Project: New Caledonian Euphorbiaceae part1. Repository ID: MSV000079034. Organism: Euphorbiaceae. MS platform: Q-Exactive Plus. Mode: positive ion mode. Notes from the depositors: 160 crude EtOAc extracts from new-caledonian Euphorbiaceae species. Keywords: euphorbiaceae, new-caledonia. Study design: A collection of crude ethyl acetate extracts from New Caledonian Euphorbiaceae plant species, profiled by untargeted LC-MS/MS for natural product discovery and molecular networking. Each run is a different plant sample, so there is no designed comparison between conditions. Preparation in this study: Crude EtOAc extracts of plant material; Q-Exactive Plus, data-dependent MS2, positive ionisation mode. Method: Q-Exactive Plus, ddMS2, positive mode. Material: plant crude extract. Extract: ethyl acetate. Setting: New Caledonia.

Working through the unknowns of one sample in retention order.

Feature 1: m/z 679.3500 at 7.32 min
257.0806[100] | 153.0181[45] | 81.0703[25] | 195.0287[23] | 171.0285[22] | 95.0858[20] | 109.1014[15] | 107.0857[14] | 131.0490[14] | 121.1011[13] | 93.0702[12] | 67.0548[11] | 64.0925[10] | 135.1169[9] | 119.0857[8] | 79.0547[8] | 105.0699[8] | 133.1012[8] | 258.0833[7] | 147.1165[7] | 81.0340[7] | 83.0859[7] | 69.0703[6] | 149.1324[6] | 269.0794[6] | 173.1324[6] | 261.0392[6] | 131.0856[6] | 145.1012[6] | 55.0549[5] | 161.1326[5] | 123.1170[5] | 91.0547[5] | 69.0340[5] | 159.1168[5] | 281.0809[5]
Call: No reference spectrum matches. Formula: undetermined. Low-mass fragments fit 173.1324 C13H17+, 161.1326 C12H17+, 149.1324 C11H17+, 147.1165 C11H15+, 145.1012 C11H13+, 131.0856 C10H11+, 123.1170 C9H15+, 119.0857 C9H11+, 109.1014 C8H13+, 107.0857 C8H11+, 105.0699 C8H9+, 95.0858 C7H11+, 93.0702 C7H9+, 91.0547 C7H7+, 83.0859 C6H11+, 81.0703 C6H9+, 81.0340 C5H5O+, 79.0547 C6H7+, 69.0703 C5H9+, 67.0548 C5H7+, 55.0549 C4H7+.

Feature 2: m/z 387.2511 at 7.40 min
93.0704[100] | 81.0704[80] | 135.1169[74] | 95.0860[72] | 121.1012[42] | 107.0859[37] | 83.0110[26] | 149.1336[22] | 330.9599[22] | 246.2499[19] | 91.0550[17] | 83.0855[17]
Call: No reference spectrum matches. Formula: undetermined. Low-mass fragments fit 107.0859 C8H11+, 95.0860 C7H11+, 93.0704 C7H9+, 91.0550 C7H7+, 83.0855 C6H11+, 81.0704 C6H9+. Commonly read as 91.0550 (benzyl or tropylium), though other structures fit.

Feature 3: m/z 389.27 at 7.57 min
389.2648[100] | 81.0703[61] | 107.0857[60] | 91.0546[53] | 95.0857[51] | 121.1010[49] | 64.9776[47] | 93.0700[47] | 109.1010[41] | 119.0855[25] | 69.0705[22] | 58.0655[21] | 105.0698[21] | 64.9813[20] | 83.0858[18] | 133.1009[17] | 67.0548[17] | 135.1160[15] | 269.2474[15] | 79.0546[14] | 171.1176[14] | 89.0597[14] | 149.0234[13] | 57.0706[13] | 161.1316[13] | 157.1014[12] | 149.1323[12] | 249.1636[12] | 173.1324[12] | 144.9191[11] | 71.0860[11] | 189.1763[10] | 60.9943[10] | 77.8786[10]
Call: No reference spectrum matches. Formula: undetermined. Low-mass fragments fit 173.1324 C13H17+, 171.1176 C13H15+, 157.1014 C12H13+, 149.1323 C11H17+, 119.0855 C9H11+, 109.1010 C8H13+, 107.0857 C8H11+, 105.0698 C8H9+, 95.0857 C7H11+, 93.0700 C7H9+, 91.0546 C7H7+, 89.0597 C4H9O2+, 83.0858 C6H11+, 81.0703 C6H9+, 79.0546 C6H7+, 71.0860 C5H11+, 69.0705 C5H9+, 67.0548 C5H7+, 58.0655 C3H8N+, 57.0706 C4H9+. Commonly read as 91.0546 (benzyl or tropylium), 89.0597 (polyethylene glycol unit), though other structures fit.

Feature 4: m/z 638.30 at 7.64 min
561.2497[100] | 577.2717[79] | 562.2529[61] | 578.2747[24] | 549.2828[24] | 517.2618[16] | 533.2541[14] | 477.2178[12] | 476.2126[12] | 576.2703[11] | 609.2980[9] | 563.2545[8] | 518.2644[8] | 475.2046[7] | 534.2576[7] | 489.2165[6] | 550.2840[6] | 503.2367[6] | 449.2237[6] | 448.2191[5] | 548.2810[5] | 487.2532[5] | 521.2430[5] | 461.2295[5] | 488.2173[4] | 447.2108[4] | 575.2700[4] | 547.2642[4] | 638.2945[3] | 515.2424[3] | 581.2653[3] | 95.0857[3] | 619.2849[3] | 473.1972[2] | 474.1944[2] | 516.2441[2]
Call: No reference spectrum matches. Formula: undetermined.

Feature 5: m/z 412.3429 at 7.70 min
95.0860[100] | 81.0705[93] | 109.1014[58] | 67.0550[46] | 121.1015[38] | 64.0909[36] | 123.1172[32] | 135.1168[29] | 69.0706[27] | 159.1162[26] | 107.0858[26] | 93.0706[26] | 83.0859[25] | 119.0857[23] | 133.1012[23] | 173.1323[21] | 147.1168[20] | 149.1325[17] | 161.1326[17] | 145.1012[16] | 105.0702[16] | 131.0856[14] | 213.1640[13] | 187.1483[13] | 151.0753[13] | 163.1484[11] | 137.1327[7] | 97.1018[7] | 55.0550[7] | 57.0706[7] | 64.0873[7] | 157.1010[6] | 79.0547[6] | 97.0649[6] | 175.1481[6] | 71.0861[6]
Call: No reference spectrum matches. Formula: undetermined. Low-mass fragments fit 173.1323 C13H17+, 163.1484 C12H19+, 161.1326 C12H17+, 157.1010 C12H13+, 149.1325 C11H17+, 147.1168 C11H15+, 145.1012 C11H13+, 137.1327 C10H17+, 131.0856 C10H11+, 123.1172 C9H15+, 119.0857 C9H11+, 109.1014 C8H13+, 107.0858 C8H11+, 105.0702 C8H9+, 97.1018 C7H13+, 97.0649 C6H9O+, 95.0860 C7H11+, 93.0706 C7H9+, 83.0859 C6H11+, 81.0705 C6H9+, 79.0547 C6H7+, 71.0861 C5H11+, 69.0706 C5H9+, 67.0550 C5H7+, 57.0706 C4H9+, 55.0550 C4H7+.

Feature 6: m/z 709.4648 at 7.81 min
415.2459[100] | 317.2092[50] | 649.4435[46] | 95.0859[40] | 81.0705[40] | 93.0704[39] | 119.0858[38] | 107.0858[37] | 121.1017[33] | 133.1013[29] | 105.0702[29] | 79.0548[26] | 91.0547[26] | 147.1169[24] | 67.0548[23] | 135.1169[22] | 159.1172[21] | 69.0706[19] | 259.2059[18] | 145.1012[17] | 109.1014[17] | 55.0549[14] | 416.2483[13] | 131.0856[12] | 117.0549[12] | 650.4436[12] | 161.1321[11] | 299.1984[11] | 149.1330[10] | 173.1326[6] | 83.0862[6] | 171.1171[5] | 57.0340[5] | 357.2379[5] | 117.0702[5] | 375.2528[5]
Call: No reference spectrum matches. Formula: undetermined. Low-mass fragments fit 173.1326 C13H17+, 171.1171 C13H15+, 161.1321 C12H17+, 159.1172 C12H15+, 149.1330 C11H17+, 147.1169 C11H15+, 145.1012 C11H13+, 131.0856 C10H11+, 119.0858 C9H11+, 117.0549 C5H9O3+, 109.1014 C8H13+, 107.0858 C8H11+, 105.0702 C8H9+, 95.0859 C7H11+, 93.0704 C7H9+, 91.0547 C7H7+, 83.0862 C6H11+, 81.0705 C6H9+, 79.0548 C6H7+, 69.0706 C5H9+, 67.0548 C5H7+, 57.0340 C3H5O+, 55.0549 C4H7+. Commonly read as 91.0547 (benzyl or tropylium), though other structures fit.

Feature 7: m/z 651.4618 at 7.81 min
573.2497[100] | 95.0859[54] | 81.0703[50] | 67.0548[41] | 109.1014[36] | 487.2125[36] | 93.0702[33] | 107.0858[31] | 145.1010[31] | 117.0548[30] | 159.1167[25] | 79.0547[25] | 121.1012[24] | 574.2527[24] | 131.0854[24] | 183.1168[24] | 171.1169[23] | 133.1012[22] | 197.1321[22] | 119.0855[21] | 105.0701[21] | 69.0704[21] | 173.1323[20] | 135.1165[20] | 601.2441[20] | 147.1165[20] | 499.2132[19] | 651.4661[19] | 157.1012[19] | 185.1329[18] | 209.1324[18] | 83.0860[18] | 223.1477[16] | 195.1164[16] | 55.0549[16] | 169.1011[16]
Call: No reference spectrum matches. Formula: undetermined. Low-mass fragments fit 173.1323 C13H17+, 171.1169 C13H15+, 169.1011 C13H13+, 159.1167 C12H15+, 157.1012 C12H13+, 147.1165 C11H15+, 145.1010 C11H13+, 131.0854 C10H11+, 119.0855 C9H11+, 117.0548 C5H9O3+, 109.1014 C8H13+, 107.0858 C8H11+, 105.0701 C8H9+, 95.0859 C7H11+, 93.0702 C7H9+, 83.0860 C6H11+, 81.0703 C6H9+, 79.0547 C6H7+, 69.0704 C5H9+, 67.0548 C5H7+, 55.0549 C4H7+.

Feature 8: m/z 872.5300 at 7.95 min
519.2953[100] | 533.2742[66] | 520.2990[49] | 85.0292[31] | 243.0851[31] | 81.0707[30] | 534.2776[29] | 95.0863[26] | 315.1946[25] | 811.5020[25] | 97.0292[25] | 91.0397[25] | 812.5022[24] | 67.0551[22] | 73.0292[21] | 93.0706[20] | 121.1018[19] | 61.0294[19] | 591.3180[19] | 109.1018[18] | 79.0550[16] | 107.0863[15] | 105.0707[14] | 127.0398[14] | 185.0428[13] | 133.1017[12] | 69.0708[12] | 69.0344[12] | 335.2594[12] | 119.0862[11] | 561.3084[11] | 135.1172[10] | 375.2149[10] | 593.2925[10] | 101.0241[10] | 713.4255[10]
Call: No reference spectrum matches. Formula: undetermined. Low-mass fragments fit 119.0862 C9H11+, 109.1018 C8H13+, 107.0863 C8H11+, 101.0241 C4H5O3+, 97.0292 C5H5O2+, 95.0863 C7H11+, 93.0706 C7H9+, 91.0397 C3H7O3+, 85.0292 C4H5O2+.

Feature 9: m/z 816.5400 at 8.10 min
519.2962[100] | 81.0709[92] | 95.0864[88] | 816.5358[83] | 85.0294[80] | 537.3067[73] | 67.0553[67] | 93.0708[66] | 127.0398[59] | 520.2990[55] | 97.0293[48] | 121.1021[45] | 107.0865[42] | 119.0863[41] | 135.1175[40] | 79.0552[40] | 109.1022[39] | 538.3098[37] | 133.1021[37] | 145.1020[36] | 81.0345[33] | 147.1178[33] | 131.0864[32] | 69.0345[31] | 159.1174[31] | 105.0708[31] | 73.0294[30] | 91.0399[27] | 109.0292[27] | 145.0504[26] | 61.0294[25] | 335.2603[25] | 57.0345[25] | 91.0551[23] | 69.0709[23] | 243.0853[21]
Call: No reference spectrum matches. Formula: undetermined. Low-mass fragments fit 159.1174 C12H15+, 145.1020 C11H13+, 127.0398 C6H7O3+, 119.0863 C9H11+.

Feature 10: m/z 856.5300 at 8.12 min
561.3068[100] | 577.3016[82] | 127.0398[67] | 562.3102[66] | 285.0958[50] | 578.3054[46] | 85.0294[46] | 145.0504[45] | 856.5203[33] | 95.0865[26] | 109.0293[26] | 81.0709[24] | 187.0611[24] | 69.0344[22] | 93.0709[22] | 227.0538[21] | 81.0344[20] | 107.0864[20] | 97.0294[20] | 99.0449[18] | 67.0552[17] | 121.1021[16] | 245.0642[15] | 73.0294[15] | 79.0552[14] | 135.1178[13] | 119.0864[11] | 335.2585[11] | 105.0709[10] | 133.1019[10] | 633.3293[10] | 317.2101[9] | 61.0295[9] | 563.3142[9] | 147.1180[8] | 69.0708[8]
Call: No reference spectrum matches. Formula: undetermined. Low-mass fragments fit 127.0398 C6H7O3+.

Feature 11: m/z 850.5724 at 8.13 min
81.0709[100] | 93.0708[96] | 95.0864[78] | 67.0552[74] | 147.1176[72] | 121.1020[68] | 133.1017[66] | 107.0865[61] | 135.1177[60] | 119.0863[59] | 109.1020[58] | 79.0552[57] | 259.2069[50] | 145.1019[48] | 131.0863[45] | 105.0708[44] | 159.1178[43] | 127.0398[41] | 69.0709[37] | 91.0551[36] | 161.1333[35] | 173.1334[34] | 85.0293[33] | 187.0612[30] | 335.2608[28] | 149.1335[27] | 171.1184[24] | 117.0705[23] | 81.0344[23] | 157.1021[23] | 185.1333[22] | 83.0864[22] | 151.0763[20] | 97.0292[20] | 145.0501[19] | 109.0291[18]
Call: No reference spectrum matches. Formula: undetermined. Low-mass fragments fit 173.1334 C13H17+, 161.1333 C12H17+, 157.1021 C12H13+, 147.1176 C11H15+, 145.1019 C11H13+, 131.0863 C10H11+, 127.0398 C6H7O3+, 119.0863 C9H11+, 117.0705 C9H9+, 109.1020 C8H13+, 109.0291 C6H5O2+, 97.0292 C5H5O2+.

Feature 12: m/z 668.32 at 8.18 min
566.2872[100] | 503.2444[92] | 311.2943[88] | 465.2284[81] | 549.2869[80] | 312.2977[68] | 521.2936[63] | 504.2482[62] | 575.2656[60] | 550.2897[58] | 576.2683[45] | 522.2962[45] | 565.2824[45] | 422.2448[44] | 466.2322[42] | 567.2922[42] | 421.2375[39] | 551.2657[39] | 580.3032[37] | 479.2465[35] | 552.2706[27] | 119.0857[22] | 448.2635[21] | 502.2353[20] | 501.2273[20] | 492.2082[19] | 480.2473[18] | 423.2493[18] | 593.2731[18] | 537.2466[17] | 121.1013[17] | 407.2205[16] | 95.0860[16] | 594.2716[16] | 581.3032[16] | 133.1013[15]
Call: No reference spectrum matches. Formula: undetermined. Low-mass fragments fit 119.0857 C9H11+, 95.0860 C7H11+.

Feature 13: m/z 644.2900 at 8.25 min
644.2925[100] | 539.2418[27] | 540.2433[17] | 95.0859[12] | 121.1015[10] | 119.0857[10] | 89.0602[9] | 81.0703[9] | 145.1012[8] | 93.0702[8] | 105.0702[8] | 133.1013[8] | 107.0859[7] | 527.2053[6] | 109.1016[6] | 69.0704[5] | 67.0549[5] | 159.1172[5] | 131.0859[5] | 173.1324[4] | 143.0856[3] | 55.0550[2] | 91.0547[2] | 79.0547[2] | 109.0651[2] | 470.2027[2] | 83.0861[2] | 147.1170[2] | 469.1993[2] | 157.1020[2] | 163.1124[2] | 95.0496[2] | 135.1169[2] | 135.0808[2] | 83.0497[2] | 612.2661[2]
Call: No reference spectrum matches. Formula: undetermined. Low-mass fragments fit 173.1324 C13H17+, 163.1124 C11H15O+, 159.1172 C12H15+, 157.1020 C12H13+, 147.1170 C11H15+, 145.1012 C11H13+, 143.0856 C11H11+, 135.0808 C9H11O+, 131.0859 C10H11+, 119.0857 C9H11+, 109.1016 C8H13+, 109.0651 C7H9O+, 107.0859 C8H11+, 105.0702 C8H9+, 95.0859 C7H11+, 95.0496 C6H7O+, 93.0702 C7H9+, 91.0547 C7H7+, 89.0602 C4H9O2+, 83.0861 C6H11+, 83.0497 C5H7O+, 81.0703 C6H9+, 79.0547 C6H7+, 69.0704 C5H9+, 67.0549 C5H7+. Commonly read as 89.0602 (polyethylene glycol unit), though other structures fit.

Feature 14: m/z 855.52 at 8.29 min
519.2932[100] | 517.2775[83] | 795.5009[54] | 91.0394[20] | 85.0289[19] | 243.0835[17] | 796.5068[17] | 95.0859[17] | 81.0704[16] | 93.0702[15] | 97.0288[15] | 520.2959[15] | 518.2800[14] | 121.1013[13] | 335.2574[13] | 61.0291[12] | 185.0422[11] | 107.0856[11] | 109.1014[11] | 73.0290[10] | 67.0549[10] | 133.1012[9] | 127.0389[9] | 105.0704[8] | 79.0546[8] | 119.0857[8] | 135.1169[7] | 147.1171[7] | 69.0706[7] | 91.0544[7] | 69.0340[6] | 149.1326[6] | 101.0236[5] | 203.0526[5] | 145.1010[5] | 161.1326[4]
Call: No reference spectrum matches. Formula: undetermined. Low-mass fragments fit 149.1326 C11H17+, 147.1171 C11H15+, 127.0389 C6H7O3+, 119.0857 C9H11+, 109.1014 C8H13+, 107.0856 C8H11+, 105.0704 C8H9+, 101.0236 C4H5O3+, 97.0288 C5H5O2+, 95.0859 C7H11+, 93.0702 C7H9+, 91.0544 C7H7+, 91.0394 C3H7O3+, 85.0289 C4H5O2+, 81.0704 C6H9+, 79.0546 C6H7+, 73.0290 C3H5O2+, 69.0706 C5H9+, 69.0340 C4H5O+, 67.0549 C5H7+, 61.0291 C2H5O2+.

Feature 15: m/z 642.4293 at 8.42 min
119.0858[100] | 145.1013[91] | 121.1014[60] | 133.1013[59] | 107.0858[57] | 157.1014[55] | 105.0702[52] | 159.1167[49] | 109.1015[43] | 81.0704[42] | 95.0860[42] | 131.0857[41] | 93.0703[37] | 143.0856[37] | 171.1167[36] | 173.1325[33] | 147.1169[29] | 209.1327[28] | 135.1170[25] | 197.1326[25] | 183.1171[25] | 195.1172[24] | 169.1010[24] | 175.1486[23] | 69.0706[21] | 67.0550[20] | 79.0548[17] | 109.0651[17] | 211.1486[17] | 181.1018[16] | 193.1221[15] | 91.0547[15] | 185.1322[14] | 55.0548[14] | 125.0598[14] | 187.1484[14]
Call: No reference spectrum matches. Formula: undetermined. Low-mass fragments fit 173.1325 C13H17+, 171.1167 C13H15+, 169.1010 C13H13+, 159.1167 C12H15+, 157.1014 C12H13+, 147.1169 C11H15+, 145.1013 C11H13+, 143.0856 C11H11+, 131.0857 C10H11+, 125.0598 C7H9O2+, 119.0858 C9H11+, 109.1015 C8H13+, 109.0651 C7H9O+, 107.0858 C8H11+, 105.0702 C8H9+, 95.0860 C7H11+, 93.0703 C7H9+, 91.0547 C7H7+, 81.0704 C6H9+, 79.0548 C6H7+, 69.0706 C5H9+, 67.0550 C5H7+, 55.0548 C4H7+.

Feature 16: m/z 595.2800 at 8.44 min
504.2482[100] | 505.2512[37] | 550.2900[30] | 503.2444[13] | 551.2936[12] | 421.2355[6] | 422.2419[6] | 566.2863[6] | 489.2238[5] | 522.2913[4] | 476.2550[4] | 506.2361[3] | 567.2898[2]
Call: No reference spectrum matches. Formula: undetermined.
